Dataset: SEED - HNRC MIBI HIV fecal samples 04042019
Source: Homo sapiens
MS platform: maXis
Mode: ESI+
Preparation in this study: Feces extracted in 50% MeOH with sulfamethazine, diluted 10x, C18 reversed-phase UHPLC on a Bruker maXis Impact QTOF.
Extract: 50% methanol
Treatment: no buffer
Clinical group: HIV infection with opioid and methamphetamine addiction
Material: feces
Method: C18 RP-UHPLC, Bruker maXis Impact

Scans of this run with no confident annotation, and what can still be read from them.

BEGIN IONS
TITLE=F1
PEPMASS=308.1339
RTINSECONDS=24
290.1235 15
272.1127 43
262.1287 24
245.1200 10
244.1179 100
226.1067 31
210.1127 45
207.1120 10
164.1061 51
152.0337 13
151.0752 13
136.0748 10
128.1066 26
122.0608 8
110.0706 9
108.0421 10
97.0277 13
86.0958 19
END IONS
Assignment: C12H22NO8+; most likely C12H21NO8 as [M+H]+. No structure assigned.

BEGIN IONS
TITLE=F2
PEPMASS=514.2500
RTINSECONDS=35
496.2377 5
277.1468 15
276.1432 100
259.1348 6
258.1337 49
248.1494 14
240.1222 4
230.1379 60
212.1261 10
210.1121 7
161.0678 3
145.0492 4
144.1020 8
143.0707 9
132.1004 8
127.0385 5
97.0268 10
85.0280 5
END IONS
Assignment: Low-mass fragments fit 127.0385 C6H7O3+.

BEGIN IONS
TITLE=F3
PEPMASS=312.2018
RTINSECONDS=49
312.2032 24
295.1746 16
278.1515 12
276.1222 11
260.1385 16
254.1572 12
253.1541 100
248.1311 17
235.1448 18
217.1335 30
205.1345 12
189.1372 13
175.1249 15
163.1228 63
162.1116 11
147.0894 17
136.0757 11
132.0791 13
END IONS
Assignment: Precursor loses NH3 to 295.1746. Low-mass fragments fit 162.1116 C7H16NO3+.

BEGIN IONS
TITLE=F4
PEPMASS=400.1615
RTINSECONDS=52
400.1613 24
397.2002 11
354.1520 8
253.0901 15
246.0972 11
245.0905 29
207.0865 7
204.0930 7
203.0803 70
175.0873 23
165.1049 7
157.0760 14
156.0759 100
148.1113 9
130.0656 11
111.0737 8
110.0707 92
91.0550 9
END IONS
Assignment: C19H22N5O5+; most likely C19H21N5O5 as [M+H]+. No structure assigned. Likely class: Carboxylic acids and derivatives. (p = 0.90).
Assigned peaks: 400.1613: C19H22N5O5+ precursor; 246.0972: C11H12N5O2+; 245.0905: C13H13N2O3+; 207.0865: C9H11N4O2+; 203.0803: C11H11N2O2+; 157.0760: C10H9N2+; 156.0759: C6H10N3O2+; 148.1113: C10H14N+; 110.0707: C5H8N3+
Chance of each structure for C19H21N5O5 [M+H]+: O=C(CC1NC(=O)C(Cc2ccccc2)NC1=O)NC(Cc1cnc[nH]1)C(=O)O (in silico) 0.12; CC(=O)NC(=Cc1ccc(NC(C)=O)cc1)C(=O)NC(Cc1cnc[nH]1)C(=O)O (in silico) 0.04; O=C(CNC(Cc1c[nH]c2ccccc12)C(=O)O)NC(Cc1cnc[nH]1)C(=O)O (in silico) 0.03; none of these 0.81

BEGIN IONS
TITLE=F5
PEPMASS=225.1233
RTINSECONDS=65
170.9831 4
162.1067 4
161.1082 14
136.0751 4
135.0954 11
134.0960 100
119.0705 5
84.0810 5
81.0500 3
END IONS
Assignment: Ion formula probably C11H17N2O3+. (p = 0.63).
Assigned peaks: 134.0960: C9H12N+; 119.0705: C5H11O3+; 84.0810: C5H10N+

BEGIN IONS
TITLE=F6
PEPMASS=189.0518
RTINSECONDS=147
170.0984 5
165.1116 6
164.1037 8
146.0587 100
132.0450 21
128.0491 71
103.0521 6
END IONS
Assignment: No confident match or formula.

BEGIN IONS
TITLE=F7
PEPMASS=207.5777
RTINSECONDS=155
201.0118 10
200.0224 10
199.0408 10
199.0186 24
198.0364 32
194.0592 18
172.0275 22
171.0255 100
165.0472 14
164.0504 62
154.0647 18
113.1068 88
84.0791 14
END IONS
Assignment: No confident match or formula.

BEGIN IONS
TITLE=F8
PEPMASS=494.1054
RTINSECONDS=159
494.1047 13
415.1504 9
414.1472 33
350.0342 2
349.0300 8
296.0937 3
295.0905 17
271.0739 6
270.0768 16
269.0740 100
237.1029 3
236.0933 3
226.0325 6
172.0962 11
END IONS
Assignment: C21H24N3O7S2+; most likely C21H23N3O7S2 as [M+H]+. No structure assigned.
